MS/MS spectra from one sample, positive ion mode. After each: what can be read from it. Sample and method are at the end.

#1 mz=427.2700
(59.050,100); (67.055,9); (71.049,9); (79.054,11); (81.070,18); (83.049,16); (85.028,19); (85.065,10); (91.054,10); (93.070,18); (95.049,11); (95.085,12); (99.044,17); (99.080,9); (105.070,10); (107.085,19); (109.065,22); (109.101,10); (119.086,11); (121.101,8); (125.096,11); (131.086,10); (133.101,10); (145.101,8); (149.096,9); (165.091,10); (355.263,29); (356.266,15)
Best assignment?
Ion formula probably C23H39O7+. This ion alone may not settle the call. tR 179 s.
Fragment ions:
  165.091 = C10H13O2+
  149.096 = C10H13O+
  145.101 = C11H13+
  133.101 = C10H13+
  131.086 = C10H11+
  125.096 = C8H13O+
  121.101 = C9H13+
  119.086 = C9H11+
  109.101 = C8H13+
  109.065 = C7H9O+
  107.085 = C8H11+
  105.070 = C8H9+
  99.080 = C6H11O+
  99.044 = C5H7O2+
  95.085 = C7H11+
  95.049 = C6H7O+
  93.070 = C7H9+
  91.054 = C7H7+
  85.065 = C5H9O+
  85.028 = C4H5O2+
  83.049 = C5H7O+
  81.070 = C6H9+
  79.054 = C6H7+
  71.049 = C4H7O+
  67.055 = C5H7+
  59.050 = C3H7O+

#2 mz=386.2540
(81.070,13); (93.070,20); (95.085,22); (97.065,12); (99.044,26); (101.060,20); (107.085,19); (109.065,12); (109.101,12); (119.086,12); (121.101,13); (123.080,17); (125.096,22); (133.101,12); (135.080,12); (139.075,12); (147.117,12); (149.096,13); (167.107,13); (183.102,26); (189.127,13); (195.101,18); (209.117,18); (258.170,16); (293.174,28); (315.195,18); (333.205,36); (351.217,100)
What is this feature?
Ion formula probably C20H36NO6+. tR 180 s.
Fragment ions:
  351.217 = C20H31O5+ (loss of H2O + NH3)
  333.205 = C20H29O4+ (loss of 2 H2O + NH3)
  315.195 = C20H27O3+ (loss of H9NO3)
  293.174 = C17H25O4+ (loss of C3H11NO2)
  258.170 = C13H24NO4+
  209.117 = C12H17O3+
  195.101 = C11H15O3+
  189.127 = C13H17O+
  183.102 = C10H15O3+
  167.107 = C10H15O2+
  149.096 = C10H13O+
  147.117 = C11H15+
  139.075 = C8H11O2+
  135.080 = C9H11O+
  133.101 = C10H13+
  125.096 = C8H13O+
  123.080 = C8H11O+
  121.101 = C9H13+
  119.086 = C9H11+
  109.101 = C8H13+
  109.065 = C7H9O+
  107.085 = C8H11+
  101.060 = C5H9O2+
  99.044 = C5H7O2+
  97.065 = C6H9O+
  95.085 = C7H11+
  93.070 = C7H9+
  81.070 = C6H9+

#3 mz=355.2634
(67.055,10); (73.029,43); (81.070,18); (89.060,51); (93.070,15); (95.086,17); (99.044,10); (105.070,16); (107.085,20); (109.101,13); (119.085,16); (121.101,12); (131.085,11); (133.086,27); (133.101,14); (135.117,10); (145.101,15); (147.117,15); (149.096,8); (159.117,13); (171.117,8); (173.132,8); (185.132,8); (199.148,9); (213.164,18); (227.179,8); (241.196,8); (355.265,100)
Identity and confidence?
C24H35O2+; most likely C24H38O4 as [M+H-2H2O]+. No structure assigned. tR 180 s.
Fragment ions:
  355.265 = C24H35O2+ precursor
  241.196 = C18H25+
  227.179 = C17H23+
  213.164 = C16H21+
  199.148 = C15H19+
  185.132 = C14H17+
  173.132 = C13H17+
  171.117 = C13H15+
  159.117 = C12H15+
  149.096 = C10H13O+
  147.117 = C11H15+
  145.101 = C11H13+
  135.117 = C10H15+
  133.101 = C10H13+
  131.085 = C10H11+
  121.101 = C9H13+
  119.085 = C9H11+
  109.101 = C8H13+
  107.085 = C8H11+
  105.070 = C8H9+
  99.044 = C5H7O2+
  95.086 = C7H11+
  93.070 = C7H9+
  81.070 = C6H9+
  73.029 = C3H5O2+
  67.055 = C5H7+
Chance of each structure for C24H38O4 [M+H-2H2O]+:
  Apocholic acid, CC(CCC(=O)O)C1CCC2=C3CCC4CC(O)CCC4(C)C3CC(O)C21C 0.17
  CC(CCC(=O)O)C1CCC2C3C(O)CC4CCC=CC4(C)C3CC(O)C12C 0.06
  something else 0.77

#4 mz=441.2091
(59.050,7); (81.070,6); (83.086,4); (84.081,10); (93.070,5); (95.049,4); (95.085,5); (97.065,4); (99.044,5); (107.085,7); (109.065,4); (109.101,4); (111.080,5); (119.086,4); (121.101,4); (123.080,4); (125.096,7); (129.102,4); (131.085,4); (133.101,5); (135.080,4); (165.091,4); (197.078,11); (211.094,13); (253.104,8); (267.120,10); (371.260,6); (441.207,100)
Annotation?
Low-mass fragments fit 133.101 C10H13+, 131.085 C10H11+, 121.101 C9H13+, 119.086 C9H11+, 109.101 C8H13+, 107.085 C8H11+, 97.065 C6H9O+, 95.085 C7H11+, 93.070 C7H9+, 84.081 C5H10N+, 83.086 C6H11+, 81.070 C6H9+, 59.050 C3H7O+. Formula: undetermined. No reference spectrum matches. tR 180 s.

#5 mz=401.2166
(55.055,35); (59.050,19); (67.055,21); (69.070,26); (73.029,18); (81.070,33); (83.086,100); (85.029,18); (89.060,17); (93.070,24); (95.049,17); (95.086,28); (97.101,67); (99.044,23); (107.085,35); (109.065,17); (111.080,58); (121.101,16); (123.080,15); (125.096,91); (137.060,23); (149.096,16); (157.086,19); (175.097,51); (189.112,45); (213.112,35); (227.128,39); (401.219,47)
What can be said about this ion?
Ion formula probably C20H33O8+. tR 181 s.
Fragment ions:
  401.219 = C20H33O8+ precursor
  227.128 = C12H19O4+
  213.112 = C11H17O4+
  189.112 = C9H17O4+
  175.097 = C8H15O4+
  157.086 = C8H13O3+
  149.096 = C10H13O+
  137.060 = C8H9O2+
  125.096 = C8H13O+
  123.080 = C8H11O+
  121.101 = C9H13+
  111.080 = C7H11O+
  109.065 = C7H9O+
  107.085 = C8H11+
  99.044 = C5H7O2+
  97.101 = C7H13+
  95.086 = C7H11+
  95.049 = C6H7O+
  93.070 = C7H9+
  89.060 = C4H9O2+
  85.029 = C4H5O2+
  83.086 = C6H11+
  81.070 = C6H9+
  73.029 = C3H5O2+
  69.070 = C5H9+
  67.055 = C5H7+
  59.050 = C3H7O+
  55.055 = C4H7+

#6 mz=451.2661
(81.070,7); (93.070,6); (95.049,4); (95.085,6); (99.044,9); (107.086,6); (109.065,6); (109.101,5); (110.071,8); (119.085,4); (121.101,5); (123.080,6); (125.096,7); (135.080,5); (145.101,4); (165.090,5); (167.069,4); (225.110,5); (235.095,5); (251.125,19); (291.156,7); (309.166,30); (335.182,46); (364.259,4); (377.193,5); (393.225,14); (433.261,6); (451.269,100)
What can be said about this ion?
Ion formula probably C25H39O7+. A better scan would help confirm this. tR 181 s.

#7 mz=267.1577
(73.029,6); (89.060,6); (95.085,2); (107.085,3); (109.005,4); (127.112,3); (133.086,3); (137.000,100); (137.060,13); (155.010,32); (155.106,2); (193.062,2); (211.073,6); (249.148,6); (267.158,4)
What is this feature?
C15H23O4+; most likely C15H22O4 as [M+H]+. No structure assigned. Much of the strong signal is not assigned to this ion. tR 181 s.

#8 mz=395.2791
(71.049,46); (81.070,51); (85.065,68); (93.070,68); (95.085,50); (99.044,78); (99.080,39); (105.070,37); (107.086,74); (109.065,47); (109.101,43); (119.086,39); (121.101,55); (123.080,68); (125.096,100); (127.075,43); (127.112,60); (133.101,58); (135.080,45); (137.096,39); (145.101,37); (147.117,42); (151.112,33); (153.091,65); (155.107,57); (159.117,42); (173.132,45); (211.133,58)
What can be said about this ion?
Ion formula probably C23H39O5+. tR 182 s.
Fragment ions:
  211.133 = C12H19O3+
  173.132 = C13H17+
  159.117 = C12H15+
  155.107 = C9H15O2+
  153.091 = C9H13O2+
  151.112 = C10H15O+
  147.117 = C11H15+
  145.101 = C11H13+
  137.096 = C9H13O+
  135.080 = C9H11O+
  133.101 = C10H13+
  127.112 = C8H15O+
  127.075 = C7H11O2+
  125.096 = C8H13O+
  123.080 = C8H11O+
  121.101 = C9H13+
  119.086 = C9H11+
  109.101 = C8H13+
  109.065 = C7H9O+
  107.086 = C8H11+
  105.070 = C8H9+
  99.080 = C6H11O+
  99.044 = C5H7O2+
  95.085 = C7H11+
  93.070 = C7H9+
  85.065 = C5H9O+
  81.070 = C6H9+
  71.049 = C4H7O+

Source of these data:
Source given for the study: environmental samples
Mass spectrometer: Q Exactive
Preparation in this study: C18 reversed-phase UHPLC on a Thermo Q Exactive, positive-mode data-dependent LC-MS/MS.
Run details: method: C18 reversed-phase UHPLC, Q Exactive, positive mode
Title: EMP 500 Metabolomics
Tags: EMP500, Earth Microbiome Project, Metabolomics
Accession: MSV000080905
